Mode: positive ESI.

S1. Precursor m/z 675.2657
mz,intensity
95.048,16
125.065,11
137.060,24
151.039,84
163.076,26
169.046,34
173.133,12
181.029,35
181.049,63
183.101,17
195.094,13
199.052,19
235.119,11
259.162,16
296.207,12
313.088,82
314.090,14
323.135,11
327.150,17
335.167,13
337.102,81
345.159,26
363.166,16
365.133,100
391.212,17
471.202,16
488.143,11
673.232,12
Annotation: Tentative composition C34H43O14+. (p = 0.58). Eluted at 211 s.
Candidates for C34H42O14 [M+H]+, with the chance of each: COc1cc(CC(CO)C(CO)Cc2ccc(OC3OC(COC(=O)c4ccc(O)c(OC)c4)C(O)C(O)C3O)c(OC)c2)ccc1O (0.17); none of these (0.83)
Fragment ions: 95.048 C6H7O+; 137.060 C8H9O2+; 151.039 C8H7O3+; 163.076 C10H11O2+; 173.133 C13H17+; 181.049 C9H9O4+; 183.101 C10H15O3+; 235.119 C10H19O6+; 313.088 C21H13O3+; 323.135 C13H23O9+; 363.166 C16H27O9+; 391.212 C22H31O6+; 471.202 C26H31O8+

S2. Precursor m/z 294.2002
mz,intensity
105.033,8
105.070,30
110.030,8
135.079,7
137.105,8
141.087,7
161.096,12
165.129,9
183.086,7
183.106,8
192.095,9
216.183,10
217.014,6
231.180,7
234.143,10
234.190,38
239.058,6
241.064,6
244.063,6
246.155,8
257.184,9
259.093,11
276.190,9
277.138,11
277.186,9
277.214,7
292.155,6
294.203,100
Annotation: Mass differences fit H2O to 276.190. Eluted at 211 s.

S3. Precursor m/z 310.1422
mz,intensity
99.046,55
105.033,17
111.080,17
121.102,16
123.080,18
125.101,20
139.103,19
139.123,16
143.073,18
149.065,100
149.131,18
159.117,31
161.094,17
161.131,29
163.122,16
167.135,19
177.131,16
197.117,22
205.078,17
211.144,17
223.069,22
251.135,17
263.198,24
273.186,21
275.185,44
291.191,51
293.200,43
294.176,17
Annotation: By mass alone: 159.117 C12H15+, 121.102 C9H13+, 99.046 C5H7O2+. Eluted at 255 s.

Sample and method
Organism or sample type: Homo sapiens
Instrument: maXis
Sample metadata: clinical group: deceased; extract: 80% methanol; method: reverse phase C18, positive ESI, maXis II; treatment: decomposition of donor body outdoors; material: skin swab
Dataset: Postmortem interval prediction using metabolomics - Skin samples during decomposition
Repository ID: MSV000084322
